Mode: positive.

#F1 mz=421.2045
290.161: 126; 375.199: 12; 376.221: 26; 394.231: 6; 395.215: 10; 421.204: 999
Ion formula probably C17H34NaO10+. This ion alone may not settle the call. RT 185 s.

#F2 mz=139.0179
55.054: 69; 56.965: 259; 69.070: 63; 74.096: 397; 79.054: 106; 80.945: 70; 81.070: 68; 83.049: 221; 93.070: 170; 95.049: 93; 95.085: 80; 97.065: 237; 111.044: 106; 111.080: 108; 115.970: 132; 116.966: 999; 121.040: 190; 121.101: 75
No confident match or formula. RT 187 s.

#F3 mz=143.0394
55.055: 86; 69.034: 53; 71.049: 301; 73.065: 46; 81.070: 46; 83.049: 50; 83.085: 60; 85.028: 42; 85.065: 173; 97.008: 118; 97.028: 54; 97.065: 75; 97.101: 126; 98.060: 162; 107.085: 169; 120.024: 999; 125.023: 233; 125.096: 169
By mass alone: 98.060 C5H8NO+, 97.065 C6H9O+, 71.049 C4H7O+, 69.034 C4H5O+. RT 189 s.

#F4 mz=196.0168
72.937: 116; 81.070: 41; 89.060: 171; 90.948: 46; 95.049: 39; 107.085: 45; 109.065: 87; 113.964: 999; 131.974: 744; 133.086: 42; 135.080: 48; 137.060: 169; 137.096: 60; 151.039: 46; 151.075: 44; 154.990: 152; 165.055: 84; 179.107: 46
Probably not a sample metabolite as such: iron adduct ion, FeC6H10N3O+. RT 190 s.

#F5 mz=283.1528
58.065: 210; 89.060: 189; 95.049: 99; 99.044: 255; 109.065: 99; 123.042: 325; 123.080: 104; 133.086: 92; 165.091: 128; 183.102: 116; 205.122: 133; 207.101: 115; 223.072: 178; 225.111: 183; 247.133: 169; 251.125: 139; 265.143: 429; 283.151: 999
Neutral losses: H2O to 265.143, 2 H2O to 247.133. By mass alone: 133.086 C6H13O3+, 123.080 C8H11O+, 109.065 C7H9O+, 99.044 C5H7O2+, 95.049 C6H7O+, 89.060 C4H9O2+, 58.065 C3H8N+. RT 188 s.

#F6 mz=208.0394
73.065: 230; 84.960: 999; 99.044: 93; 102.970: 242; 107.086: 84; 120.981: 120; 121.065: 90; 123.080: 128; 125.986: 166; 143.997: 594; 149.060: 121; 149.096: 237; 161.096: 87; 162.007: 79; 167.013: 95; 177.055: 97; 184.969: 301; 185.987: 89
Probably not a sample metabolite as such: calcium adduct ion, CaC7H10N3O2+. RT 190 s.

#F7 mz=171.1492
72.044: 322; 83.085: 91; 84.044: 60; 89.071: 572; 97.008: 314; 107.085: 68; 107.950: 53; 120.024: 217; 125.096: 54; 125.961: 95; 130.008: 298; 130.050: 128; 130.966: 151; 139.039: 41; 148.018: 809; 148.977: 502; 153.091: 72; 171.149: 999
Ion formula probably C9H19N2O+. This scan alone may not settle the call. Much of the strong signal is not assigned to this ion. RT 189 s.

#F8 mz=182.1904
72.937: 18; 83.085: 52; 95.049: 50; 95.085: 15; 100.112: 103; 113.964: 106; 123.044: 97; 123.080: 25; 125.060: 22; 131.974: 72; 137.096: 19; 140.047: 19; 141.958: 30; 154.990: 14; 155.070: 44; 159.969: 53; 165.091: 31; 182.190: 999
Ion formula probably C12H24N+. RT 187 s.

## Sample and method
MS platform: Q Exactive
Run type: pooled QC
Method: C18 positive ESI Q Exactive Plus
Study: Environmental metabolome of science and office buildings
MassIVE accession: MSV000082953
